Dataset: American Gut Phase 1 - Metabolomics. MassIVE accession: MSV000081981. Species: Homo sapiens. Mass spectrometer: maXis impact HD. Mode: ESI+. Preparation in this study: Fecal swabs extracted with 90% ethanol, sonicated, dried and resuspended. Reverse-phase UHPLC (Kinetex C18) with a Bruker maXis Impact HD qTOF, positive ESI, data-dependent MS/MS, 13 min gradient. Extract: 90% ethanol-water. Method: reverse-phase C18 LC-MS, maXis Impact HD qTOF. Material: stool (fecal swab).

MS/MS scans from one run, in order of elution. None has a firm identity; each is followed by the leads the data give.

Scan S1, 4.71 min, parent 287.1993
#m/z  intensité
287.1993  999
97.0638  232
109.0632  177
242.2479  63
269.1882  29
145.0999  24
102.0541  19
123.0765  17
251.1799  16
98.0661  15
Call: Tentatively 4-Androstene-3,17-dione, CC12CCC3C(CCC4=CC(=O)CCC43C)C1CCC2=O (C19H26O2, [M+H]+). Class: Steroids and steroid derivatives. Confidence 0.59.
Structure candidates for C19H26O2 [M+H]+, most likely first: 4-Androstene-3,17-dione, CC12CCC3C(CCC4=CC(=O)CCC43C)C1CCC2=O, p=0.59; CC1C(=O)CCC2C1CC1C2CCC2=CC(=O)CCC21C, p=0.04; other, p=0.37
Assigned peaks: m/z 97.0638 C6H9O+; m/z 109.0632 C7H9O+; m/z 145.0999 C11H13+; m/z 269.1882 C19H25O+ (H2O lost); m/z 287.1993 precursor

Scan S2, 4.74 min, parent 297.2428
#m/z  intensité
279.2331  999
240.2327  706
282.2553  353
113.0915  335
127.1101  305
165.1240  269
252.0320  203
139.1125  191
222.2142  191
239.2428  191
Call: Composition C18H33O3+; not identified further. This scan alone may not settle the call. Some main peaks are unassigned, so the spectrum may be mixed.

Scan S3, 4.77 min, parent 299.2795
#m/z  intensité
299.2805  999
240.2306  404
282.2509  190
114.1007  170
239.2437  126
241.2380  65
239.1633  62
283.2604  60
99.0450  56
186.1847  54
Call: Ion C16H35N4O+, likely [M+H]+ of C16H34N4O; structure open. Confidence 0.75.
Structure candidates for C16H34N4O [M+H]+, most likely first: N-[4-(diaminomethylideneamino)butyl]undecanamide, CCCCCCCCCCC(=O)NCCCCNC(=N)N (in silico), p=0.11; N-decyl-5-(diaminomethylideneamino)pentanamide, CCCCCCCCCCNC(=O)CCCCN=C(N)N, p=0.09; N-[3-(diaminomethylideneamino)propyl]dodecanamide, CCCCCCCCCCCC(=O)NCCCN=C(N)N, p=0.05; other, p=0.75
Assigned peaks: m/z 114.1007 C5H12N3+; m/z 186.1847 C11H24NO+; m/z 240.2306 C15H30NO+ (CH5N3 lost); m/z 282.2509 C16H32N3O+ (NH3 lost); m/z 299.2805 precursor
